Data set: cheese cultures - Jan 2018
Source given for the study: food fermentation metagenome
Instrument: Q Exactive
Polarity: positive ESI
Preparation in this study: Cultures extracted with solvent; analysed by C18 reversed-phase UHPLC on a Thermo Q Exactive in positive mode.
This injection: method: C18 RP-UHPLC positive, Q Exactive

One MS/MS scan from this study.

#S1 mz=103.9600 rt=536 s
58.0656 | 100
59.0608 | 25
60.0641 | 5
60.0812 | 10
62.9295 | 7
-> No confident formula. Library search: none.
